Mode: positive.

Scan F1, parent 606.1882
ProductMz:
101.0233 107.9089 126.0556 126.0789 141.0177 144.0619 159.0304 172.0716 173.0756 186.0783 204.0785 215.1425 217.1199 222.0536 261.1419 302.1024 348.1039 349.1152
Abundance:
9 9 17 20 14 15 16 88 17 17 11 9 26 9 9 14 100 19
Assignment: Small ions: 126.0556 C6H8NO2+, 101.0233 C4H5O3+. No confident formula. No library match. Retention time: 0.6 min.

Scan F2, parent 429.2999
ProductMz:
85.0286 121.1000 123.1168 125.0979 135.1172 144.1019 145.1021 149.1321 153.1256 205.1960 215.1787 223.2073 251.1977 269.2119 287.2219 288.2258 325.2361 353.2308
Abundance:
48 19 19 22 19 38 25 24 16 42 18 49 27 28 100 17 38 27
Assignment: Tentative composition C27H41O4+. Retention time: 2.6 min.
Peak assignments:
85.0286 = C4H5O2+
123.1168 = C9H15+
135.1172 = C10H15+
145.1021 = C11H13+
149.1321 = C11H17+
205.1960 = C15H25+
215.1787 = C16H23+
223.2073 = C15H27O+
269.2119 = C16H29O3+ loss of C11H12O
287.2219 = C16H31O4+ loss of C11H10
325.2361 = C19H33O4+ loss of C8H8

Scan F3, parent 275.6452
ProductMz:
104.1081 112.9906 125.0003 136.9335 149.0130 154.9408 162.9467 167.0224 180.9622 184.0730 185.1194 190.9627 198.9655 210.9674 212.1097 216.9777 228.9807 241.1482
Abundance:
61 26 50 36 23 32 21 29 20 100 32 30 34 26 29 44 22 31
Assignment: No confident formula. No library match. Retention time: 3.2 min.

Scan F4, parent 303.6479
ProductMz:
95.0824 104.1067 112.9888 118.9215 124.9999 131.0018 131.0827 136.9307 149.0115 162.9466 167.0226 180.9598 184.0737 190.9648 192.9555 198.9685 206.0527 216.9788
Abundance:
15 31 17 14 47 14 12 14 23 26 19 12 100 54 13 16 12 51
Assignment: No confident formula. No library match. Retention time: 3.4 min.

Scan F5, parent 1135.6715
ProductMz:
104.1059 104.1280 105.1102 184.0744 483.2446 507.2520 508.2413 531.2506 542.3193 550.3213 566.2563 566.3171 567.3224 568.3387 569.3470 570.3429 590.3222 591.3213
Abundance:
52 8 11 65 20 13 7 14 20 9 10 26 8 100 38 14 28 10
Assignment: Tentative composition C60H101N2O14P2+. This scan alone may not settle the call. Some main peaks are unassigned, so the spectrum may be mixed. Retention time: 3.4 min.

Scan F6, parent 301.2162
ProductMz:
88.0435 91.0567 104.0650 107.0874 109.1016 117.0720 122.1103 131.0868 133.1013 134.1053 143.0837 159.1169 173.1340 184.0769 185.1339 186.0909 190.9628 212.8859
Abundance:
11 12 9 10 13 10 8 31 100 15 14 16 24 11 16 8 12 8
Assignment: The ion is C20H29O2+. Retention time: 4.5 min.

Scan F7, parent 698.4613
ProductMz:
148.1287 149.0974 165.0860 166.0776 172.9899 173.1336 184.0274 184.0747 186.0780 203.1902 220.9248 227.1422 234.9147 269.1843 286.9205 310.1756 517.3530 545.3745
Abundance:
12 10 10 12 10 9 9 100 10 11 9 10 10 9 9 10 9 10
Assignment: Small ions: 173.1336 C13H17+. No confident formula. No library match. Retention time: 4.7 min.

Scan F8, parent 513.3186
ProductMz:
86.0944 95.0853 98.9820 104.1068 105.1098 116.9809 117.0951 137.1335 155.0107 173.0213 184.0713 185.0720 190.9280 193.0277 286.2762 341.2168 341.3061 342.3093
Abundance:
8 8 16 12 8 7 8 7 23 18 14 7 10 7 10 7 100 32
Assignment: Likely the lipid LPG 18:0 (C24H49O9P, [M+H]+). Retention time: 4.7 min.
Peak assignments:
95.0853 = C7H11+
116.9809 = C3HO5+
137.1335 = C10H17+
155.0107 = C3H8O5P+
173.0213 = C3H10O6P+
341.3061 = C21H41O3+ loss of C3H9O6P

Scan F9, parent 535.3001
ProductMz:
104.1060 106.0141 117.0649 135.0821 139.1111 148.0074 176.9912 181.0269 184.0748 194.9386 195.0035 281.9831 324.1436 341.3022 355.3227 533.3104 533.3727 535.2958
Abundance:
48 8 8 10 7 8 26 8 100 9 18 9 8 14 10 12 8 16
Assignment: Small ions: 117.0649 C4H9N2O2+, 104.1060 C5H14NO+. No confident formula. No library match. Retention time: 4.7 min.

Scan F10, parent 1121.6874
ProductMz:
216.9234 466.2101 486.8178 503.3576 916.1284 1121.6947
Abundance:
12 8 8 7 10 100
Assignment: Tentative composition C54H102N2NaO20+. Another ion of the same compound would help confirm this. Retention time: 6.4 min.

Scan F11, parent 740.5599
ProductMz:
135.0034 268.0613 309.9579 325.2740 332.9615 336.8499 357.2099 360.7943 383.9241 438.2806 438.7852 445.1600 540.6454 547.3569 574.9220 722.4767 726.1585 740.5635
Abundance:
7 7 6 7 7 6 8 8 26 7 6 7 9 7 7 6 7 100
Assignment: Tentative composition C42H79NO7P+. This scan alone may not settle the call. Retention time: 7.2 min.

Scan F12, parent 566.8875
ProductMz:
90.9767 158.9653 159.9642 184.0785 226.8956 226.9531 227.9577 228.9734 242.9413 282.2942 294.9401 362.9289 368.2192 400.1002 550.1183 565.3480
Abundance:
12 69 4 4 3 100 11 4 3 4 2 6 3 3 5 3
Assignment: Reads as inorganic or metal-containing ion. Retention time: 8.0 min.

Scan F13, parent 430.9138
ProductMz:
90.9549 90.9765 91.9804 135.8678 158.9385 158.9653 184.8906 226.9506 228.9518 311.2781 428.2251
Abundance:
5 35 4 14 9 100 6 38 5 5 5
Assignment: Reads as salt cluster ion (C6H6O12Na7+). Retention time: 8.0 min.

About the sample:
Species: Mus musculus
Mass spectrometer: impact
This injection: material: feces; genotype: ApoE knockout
Title: ApoE-Knockout Mice Hypoxia Antibiotics
